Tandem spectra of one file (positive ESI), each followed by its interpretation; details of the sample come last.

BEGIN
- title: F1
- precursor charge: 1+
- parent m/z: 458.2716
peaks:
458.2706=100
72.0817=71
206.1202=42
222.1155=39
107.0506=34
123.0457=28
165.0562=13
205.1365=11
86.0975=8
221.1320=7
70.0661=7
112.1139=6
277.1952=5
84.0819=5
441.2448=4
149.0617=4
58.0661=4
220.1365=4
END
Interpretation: Low-mass fragments fit 86.0975 C5H12N+, 84.0819 C5H10N+, 72.0817 C4H10N+, 70.0661 C4H8N+, 58.0661 C3H8N+. No formula scored well. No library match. tR 229 s.

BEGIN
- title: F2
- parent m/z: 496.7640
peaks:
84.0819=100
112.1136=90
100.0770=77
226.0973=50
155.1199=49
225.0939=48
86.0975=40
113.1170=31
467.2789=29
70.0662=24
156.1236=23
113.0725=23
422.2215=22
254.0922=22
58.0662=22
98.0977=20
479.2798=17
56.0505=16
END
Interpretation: Low-mass fragments fit 86.0975 C5H12N+, 84.0819 C5H10N+, 70.0662 C4H8N+, 58.0662 C3H8N+, 56.0505 C3H6N+. Often a marker: 86.0975 (leucine or isoleucine immonium), 84.0819 (lysine or pipecolate immonium), 70.0662 (proline immonium); isomers are possible. No formula scored well. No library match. tR 230 s.

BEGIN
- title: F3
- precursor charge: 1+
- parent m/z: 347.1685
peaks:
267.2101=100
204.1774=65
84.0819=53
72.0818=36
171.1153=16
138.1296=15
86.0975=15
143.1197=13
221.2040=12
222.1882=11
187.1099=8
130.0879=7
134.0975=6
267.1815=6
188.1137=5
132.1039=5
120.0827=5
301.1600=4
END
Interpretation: Losses from the precursor: SO3 to 267.2101. Low-mass fragments fit 134.0975 C9H12N+, 86.0975 C5H12N+, 84.0819 C5H10N+, 72.0818 C4H10N+. Often a marker: 84.0819 (lysine or pipecolate immonium); isomers are possible. No formula scored well. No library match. tR 230 s.

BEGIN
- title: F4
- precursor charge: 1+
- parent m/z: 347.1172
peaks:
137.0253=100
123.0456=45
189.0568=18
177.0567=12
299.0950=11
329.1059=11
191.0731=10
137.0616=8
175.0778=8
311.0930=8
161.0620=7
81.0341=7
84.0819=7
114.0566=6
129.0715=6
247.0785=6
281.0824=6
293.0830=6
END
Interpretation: Losses from the precursor: H2O to 329.1059. Low-mass fragments fit 84.0819 C5H10N+, 81.0341 C5H5O+. No formula scored well. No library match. tR 235 s.

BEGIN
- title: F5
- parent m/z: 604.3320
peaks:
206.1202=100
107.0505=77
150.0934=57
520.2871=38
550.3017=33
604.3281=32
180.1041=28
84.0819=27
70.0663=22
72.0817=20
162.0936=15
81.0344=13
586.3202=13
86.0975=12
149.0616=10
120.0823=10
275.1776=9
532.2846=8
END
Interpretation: Losses from the precursor: H2O to 586.3202, 3 H2O to 550.3017. Low-mass fragments fit 86.0975 C5H12N+, 84.0819 C5H10N+, 81.0344 C5H5O+, 72.0817 C4H10N+, 70.0663 C4H8N+. Often a marker: 84.0819 (lysine or pipecolate immonium), 70.0663 (proline immonium); isomers are possible. No formula scored well. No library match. tR 235 s.

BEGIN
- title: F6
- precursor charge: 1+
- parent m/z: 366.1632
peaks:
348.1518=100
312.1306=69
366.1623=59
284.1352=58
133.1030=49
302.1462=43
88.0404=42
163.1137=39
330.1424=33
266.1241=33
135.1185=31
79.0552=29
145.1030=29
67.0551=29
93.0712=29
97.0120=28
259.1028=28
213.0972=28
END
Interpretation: Losses from the precursor: H2O to 348.1518, 2 H2O to 330.1424, 3 H2O to 312.1306, CH2O2 + H2O to 302.1462. Low-mass fragments fit 88.0404 C3H6NO2+, 79.0552 C6H7+, 67.0551 C5H7+. No formula scored well. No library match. tR 246 s.

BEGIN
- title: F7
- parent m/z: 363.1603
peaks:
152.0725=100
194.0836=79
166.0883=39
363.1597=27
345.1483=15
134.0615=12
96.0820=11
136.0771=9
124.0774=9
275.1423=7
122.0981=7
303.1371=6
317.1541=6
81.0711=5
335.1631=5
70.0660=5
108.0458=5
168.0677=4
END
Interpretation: Losses from the precursor: H2O to 345.1483. Low-mass fragments fit 96.0820 C6H10N+, 81.0711 C6H9+. No formula scored well. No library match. tR 248 s.

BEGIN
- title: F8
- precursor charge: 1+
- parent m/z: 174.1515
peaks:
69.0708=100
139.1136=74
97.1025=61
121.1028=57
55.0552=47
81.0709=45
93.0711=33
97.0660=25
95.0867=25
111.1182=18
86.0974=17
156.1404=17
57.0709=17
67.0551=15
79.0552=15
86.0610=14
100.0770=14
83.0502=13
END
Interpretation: Losses from the precursor: H2O to 156.1404, H2O + NH3 to 139.1136. Low-mass fragments fit 86.0974 C5H12N+, 86.0610 C4H8NO+, 69.0708 C5H9+, 57.0709 C4H9+, 55.0552 C4H7+. Often a marker: 86.0974 (leucine or isoleucine immonium); isomers are possible. No formula scored well. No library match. tR 249 s.

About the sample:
Source: Mus musculus
Instrument: Q Exactive
Dataset: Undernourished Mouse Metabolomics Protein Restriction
